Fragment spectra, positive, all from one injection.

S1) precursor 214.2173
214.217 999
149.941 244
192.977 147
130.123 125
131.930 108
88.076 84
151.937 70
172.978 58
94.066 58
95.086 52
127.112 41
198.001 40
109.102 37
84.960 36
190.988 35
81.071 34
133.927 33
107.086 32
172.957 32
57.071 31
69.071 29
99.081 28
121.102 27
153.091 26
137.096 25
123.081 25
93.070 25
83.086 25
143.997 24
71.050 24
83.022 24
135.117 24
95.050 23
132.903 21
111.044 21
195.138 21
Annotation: Likely formula C13H27NO ([M+H]+, ion C13H28NO+). Elutes at 15.6 min.

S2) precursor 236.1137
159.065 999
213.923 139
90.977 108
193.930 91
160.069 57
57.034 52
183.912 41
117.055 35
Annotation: [M+NH4]+ of C9H14O6; a weak lead is triacetin, CC(=O)OCC(COC(C)=O)OC(C)=O or something close to it. Estimated probability 0.66. Elutes at 15.6 min.
Peak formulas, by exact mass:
- 159.065 C7H11O4+ (loss of C2H7NO2)
- 57.034 C3H5O+
Structure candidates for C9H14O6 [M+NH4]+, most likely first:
- triacetin, CC(=O)OCC(COC(C)=O)OC(C)=O 0.43
- something else 0.57

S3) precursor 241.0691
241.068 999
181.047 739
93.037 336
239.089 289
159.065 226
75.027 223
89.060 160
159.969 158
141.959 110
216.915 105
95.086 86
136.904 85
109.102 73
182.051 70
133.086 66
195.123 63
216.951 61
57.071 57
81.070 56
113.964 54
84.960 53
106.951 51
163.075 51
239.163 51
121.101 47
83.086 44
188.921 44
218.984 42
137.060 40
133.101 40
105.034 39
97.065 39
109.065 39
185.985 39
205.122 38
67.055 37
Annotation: [M+Na]+ of C9H14O6; a weak lead is triacetin, CC(=O)OCC(COC(C)=O)OC(C)=O or something close to it. Elutes at 15.6 min.

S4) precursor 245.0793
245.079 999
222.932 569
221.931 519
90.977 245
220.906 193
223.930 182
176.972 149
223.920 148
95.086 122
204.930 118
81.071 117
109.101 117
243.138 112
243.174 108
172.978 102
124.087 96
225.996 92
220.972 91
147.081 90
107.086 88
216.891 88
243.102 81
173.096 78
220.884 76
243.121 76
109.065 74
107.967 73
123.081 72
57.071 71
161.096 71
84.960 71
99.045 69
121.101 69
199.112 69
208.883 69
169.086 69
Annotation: Tentative composition C12H14NaO4+. This scan alone may not settle the call. Elutes at 15.6 min.

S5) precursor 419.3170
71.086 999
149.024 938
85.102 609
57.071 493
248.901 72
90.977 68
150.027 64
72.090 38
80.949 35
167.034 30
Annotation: Likely formula C26H42O4 ([M+H]+, ion C26H43O4+). Likely class: Benzene and substituted derivatives. Estimated probability 0.98. Elutes at 15.6 min.
Peak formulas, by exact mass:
- 149.024 C8H5O3+
- 85.102 C6H13+
- 71.086 C5H11+
- 57.071 C4H9+
Structure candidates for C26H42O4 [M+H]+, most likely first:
- Diisononyl phthalate, CC(C)CCCCCCOC(=O)c1ccccc1C(=O)OCCCCCCC(C)C 0.30
- Bis(3,5,5-trimethylhexyl) phthalate, CC(CCOC(=O)c1ccccc1C(=O)OCCC(C)CC(C)(C)C)CC(C)(C)C 0.05
- bis(2,4-dimethylheptyl) benzene-1,2-dicarboxylate, CCCC(C)CC(C)COC(=O)c1ccccc1C(=O)OCC(C)CC(C)CCC 0.03
- something else 0.62

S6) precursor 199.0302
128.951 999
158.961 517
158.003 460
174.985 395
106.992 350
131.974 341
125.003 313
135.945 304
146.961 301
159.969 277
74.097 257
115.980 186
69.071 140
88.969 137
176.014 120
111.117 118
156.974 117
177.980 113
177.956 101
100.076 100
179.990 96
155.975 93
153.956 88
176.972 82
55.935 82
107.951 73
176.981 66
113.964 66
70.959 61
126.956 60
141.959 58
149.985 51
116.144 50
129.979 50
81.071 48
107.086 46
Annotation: Reads as inorganic or metal-containing ion. Estimated probability 0.80. Elutes at 15.5 min.

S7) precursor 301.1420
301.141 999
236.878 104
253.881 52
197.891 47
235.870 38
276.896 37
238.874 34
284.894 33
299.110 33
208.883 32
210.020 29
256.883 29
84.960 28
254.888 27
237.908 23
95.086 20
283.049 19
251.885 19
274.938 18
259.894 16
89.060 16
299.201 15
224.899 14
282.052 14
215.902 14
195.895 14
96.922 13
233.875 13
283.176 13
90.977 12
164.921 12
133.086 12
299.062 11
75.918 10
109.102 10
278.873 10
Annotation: Small ions: 133.086 C6H13O3+, 109.102 C8H13+, 95.086 C7H11+, 89.060 C4H9O2+. Formula: undetermined. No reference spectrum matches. Elutes at 15.6 min.

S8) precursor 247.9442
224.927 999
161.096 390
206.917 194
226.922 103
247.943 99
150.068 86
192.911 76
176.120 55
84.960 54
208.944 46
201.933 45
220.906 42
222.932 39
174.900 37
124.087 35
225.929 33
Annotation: Reads as inorganic or metal-containing ion. Estimated probability 0.80. Elutes at 15.6 min.

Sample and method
Mass spectrometer: Q Exactive HF-X
Run type: blank
Method: positive mode, MS2, Q Exactive HF-X
Dataset: DOM Interlab-LCMS 2021 - lab 18
Keywords: DOM, Interlab LCMS
